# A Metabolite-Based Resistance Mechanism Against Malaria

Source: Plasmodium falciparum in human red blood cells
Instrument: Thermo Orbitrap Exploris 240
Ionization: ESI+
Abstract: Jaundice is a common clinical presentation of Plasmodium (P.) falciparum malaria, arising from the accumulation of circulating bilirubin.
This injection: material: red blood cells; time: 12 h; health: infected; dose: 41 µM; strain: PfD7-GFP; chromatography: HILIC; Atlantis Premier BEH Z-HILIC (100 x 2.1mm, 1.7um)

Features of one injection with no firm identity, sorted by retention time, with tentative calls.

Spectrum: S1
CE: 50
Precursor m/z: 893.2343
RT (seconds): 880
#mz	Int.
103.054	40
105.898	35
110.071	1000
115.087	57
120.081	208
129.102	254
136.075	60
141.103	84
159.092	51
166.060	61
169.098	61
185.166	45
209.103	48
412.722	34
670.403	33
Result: Small ions: 159.092 C10H11N2+, 141.103 C7H13N2O+, 136.075 C8H10NO+, 129.102 C6H13N2O+, 120.081 C8H10N+, 115.087 C5H11N2O+, 110.071 C5H8N3+. The spectrum may be mixed.

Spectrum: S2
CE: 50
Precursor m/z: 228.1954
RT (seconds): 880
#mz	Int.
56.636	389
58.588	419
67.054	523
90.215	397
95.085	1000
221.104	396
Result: The ion is C13H26NO2+. Some main peaks are unassigned, so the spectrum may be mixed.

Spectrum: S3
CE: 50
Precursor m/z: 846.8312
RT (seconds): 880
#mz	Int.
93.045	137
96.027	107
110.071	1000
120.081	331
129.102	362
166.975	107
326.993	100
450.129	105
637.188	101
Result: Small ions: 129.102 C6H13N2O+, 120.081 C8H10N+, 110.071 C5H8N3+, 93.045 C5H5N2+. The spectrum may be mixed.

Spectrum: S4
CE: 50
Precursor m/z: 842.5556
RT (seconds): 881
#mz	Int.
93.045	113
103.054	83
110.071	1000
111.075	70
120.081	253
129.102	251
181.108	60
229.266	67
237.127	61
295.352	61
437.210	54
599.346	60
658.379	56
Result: Small ions: 129.102 C6H13N2O+, 110.071 C5H8N3+, 103.054 C8H7+, 93.045 C5H5N2+. The spectrum may be mixed.

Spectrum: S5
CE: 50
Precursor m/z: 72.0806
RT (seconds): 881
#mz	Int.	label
44.050	16	C2H6N+ (C2H4 lost)
55.054	45	C4H7+ (NH3 lost)
56.125	11
72.081	1000	precursor
Result: C4H10N+; most likely C4H9N as [M+H]+. No structure assigned.
Possible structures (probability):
- 22% Pyrrolidine, C1CCNC1 as [M+H]+
- 3% 1-aminobutan-2-ol, CCC(O)CN as [M+H-H2O]+
- 75% not listed

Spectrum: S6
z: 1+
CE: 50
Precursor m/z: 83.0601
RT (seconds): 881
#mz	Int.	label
42.034	1000	C2H4N+ (C2H3N lost)
42.401	30
63.424	35
83.060	289	precursor
Result: The ion is C4H7N2+. This scan alone may not settle the call.

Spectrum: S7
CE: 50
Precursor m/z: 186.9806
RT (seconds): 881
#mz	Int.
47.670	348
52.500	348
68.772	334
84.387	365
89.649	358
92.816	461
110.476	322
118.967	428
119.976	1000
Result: Reads as inorganic or metal-containing ion. This scan alone may not settle the call.

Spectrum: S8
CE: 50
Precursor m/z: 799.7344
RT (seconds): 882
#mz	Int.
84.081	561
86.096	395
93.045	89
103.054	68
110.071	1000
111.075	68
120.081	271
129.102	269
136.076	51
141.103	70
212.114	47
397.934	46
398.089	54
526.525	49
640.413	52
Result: Small ions: 136.076 C8H10NO+, 129.102 C6H13N2O+, 120.081 C8H10N+, 110.071 C5H8N3+, 103.054 C8H7+, 93.045 C5H5N2+, 86.096 C5H12N+, 84.081 C5H10N+.

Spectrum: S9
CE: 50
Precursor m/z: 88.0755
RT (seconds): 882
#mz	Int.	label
43.018	250	C2H3O+ (C2H7N lost)
56.976	80
70.065	513	C4H8N+ (H2O lost)
88.076	1000	precursor
Result: C4H10NO+; most likely C4H9NO as [M+H]+. No structure assigned.
Possible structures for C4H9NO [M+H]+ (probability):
- 15% 3-aminobut-3-en-2-ol, C=C(N)C(C)O
- 6% 2-(1-Aziridinyl)ethanol, OCCN1CC1
- 4% (1-methylaziridin-2-yl)methanol, CN1CC1CO
- 75% not listed

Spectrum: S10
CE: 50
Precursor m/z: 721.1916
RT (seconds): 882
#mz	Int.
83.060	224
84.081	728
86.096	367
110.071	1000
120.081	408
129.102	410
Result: Small ions: 129.102 C6H13N2O+, 120.081 C8H10N+, 110.071 C5H8N3+, 86.096 C5H12N+, 84.081 C5H10N+, 83.060 C4H7N2+. The spectrum may be mixed.

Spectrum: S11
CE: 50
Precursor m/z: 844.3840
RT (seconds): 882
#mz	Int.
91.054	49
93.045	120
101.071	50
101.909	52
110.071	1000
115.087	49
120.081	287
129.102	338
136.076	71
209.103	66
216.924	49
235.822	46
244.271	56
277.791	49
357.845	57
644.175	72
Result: Small ions: 136.076 C8H10NO+, 129.102 C6H13N2O+, 120.081 C8H10N+, 110.071 C5H8N3+, 93.045 C5H5N2+. The spectrum may be mixed.

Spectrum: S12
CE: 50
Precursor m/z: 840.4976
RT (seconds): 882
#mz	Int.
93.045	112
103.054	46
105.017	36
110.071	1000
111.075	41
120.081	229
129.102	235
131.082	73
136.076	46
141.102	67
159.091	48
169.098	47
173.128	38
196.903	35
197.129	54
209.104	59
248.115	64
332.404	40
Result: Small ions: 141.102 C7H13N2O+, 129.102 C6H13N2O+, 120.081 C8H10N+, 110.071 C5H8N3+, 93.045 C5H5N2+. The spectrum may be mixed.

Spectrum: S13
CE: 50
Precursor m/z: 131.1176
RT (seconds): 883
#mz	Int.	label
44.049	113	C2H6N+ (C4H9NO lost)
46.939	111
86.096	106	C5H12N+ (CH3NO lost)
88.076	239	C4H10NO+ (C2H5N lost)
131.118	1000	precursor
Result: C6H15N2O+; most likely C6H14N2O as [M+H]+. No structure assigned.
Possible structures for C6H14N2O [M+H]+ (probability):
- 8% isoleucinamide, CCC(C)C(N)C(N)=O
- 4% CC(C)CC(N)C(N)=O
- 88% not listed

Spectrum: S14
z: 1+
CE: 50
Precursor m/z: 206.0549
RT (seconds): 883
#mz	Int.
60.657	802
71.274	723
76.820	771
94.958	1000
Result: The ion is C5H14NNaO4P+. This ion alone may not settle the call. Some main peaks are unassigned, so the spectrum may be mixed.

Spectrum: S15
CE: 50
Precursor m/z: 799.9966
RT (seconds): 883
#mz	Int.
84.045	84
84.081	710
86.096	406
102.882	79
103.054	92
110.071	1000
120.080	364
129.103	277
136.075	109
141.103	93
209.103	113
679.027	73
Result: Small ions: 136.075 C8H10NO+, 120.080 C8H10N+, 110.071 C5H8N3+, 86.096 C5H12N+, 84.081 C5H10N+, 84.045 C4H6NO+. The spectrum may be mixed.

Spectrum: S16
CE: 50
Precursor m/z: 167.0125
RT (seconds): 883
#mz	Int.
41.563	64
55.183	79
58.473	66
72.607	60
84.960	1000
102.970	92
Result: Likely calcium adduct ion: CaC5H7N2O2+. This scan alone may not settle the call.

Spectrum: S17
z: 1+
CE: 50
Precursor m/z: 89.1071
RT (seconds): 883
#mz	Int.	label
42.105	45
44.666	48
47.499	42
56.489	39
72.081	1000	C4H10N+ (NH3 lost)
73.070	44
Result: C4H13N2+; most likely C4H12N2 as [M+H]+. No structure assigned. Likely class: Organonitrogen compounds. This scan alone may not settle the call.
Possible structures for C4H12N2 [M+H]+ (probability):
- 33% Putrescine, NCCCCN
- 4% 1,1-Dimethylethylenediamine, CN(C)CCN
- 4% N-Ethylethylenediamine, CCNCCN
- 59% not listed

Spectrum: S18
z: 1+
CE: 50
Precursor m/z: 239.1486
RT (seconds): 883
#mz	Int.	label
56.390	347
89.060	1000	C4H9O2+
121.218	317
149.269	308
Result: The ion is C10H23O6+. This scan alone may not settle the call.
Possible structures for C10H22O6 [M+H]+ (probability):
- 30% pentaethylene glycol, OCCOCCOCCOCCOCCO
- 70% not listed

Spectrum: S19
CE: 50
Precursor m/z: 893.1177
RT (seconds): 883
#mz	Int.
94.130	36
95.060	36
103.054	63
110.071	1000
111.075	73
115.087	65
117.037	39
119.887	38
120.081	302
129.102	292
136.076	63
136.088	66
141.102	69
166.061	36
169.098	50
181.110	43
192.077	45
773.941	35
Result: Small ions: 141.102 C7H13N2O+, 129.102 C6H13N2O+, 120.081 C8H10N+, 110.071 C5H8N3+, 103.054 C8H7+. The spectrum may be mixed.

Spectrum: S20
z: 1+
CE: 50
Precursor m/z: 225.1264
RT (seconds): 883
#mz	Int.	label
54.751	287
56.793	248
58.065	1000	C3H8N+
67.566	251
168.069	907	C5H14NO3S+ (C3H7N lost)
199.268	253
225.127	551	precursor
Result: The ion is C8H21N2O3S+.
Possible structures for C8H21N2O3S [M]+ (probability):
- 30% 3-aminopropyl-dimethyl-(3-sulfopropyl)azanium, C[N+](C)(CCCN)CCCS(=O)(=O)O
- 70% not listed

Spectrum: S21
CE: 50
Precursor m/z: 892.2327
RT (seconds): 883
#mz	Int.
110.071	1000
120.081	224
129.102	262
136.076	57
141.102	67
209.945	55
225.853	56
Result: Small ions: 141.102 C7H13N2O+, 136.076 C8H10NO+, 129.102 C6H13N2O+, 120.081 C8H10N+, 110.071 C5H8N3+. The spectrum may be mixed.

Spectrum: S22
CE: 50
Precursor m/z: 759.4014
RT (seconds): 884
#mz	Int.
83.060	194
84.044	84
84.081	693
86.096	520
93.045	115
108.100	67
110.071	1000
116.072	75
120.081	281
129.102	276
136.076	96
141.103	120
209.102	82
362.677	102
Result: Small ions: 136.076 C8H10NO+, 129.102 C6H13N2O+, 120.081 C8H10N+, 110.071 C5H8N3+, 93.045 C5H5N2+, 86.096 C5H12N+, 84.081 C5H10N+, 84.044 C4H6NO+, 83.060 C4H7N2+. The spectrum may be mixed.

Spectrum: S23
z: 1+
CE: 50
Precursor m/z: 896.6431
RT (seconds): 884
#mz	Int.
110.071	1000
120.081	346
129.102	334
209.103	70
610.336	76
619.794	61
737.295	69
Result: Small ions: 129.102 C6H13N2O+, 120.081 C8H10N+, 110.071 C5H8N3+. The spectrum may be mixed.

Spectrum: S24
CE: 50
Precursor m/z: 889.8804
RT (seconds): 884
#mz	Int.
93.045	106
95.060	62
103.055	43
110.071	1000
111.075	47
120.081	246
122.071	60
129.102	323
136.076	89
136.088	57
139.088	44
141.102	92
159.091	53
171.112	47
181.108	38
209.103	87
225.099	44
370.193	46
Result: Small ions: 159.091 C10H11N2+, 141.102 C7H13N2O+, 136.076 C8H10NO+, 129.102 C6H13N2O+, 122.071 C6H8N3+, 120.081 C8H10N+, 110.071 C5H8N3+, 95.060 C5H7N2+, 93.045 C5H5N2+. The spectrum may be mixed.

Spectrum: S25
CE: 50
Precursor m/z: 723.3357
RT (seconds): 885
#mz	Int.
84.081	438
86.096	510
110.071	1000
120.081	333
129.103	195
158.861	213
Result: Small ions: 120.081 C8H10N+, 110.071 C5H8N3+, 86.096 C5H12N+, 84.081 C5H10N+. The spectrum may be mixed.
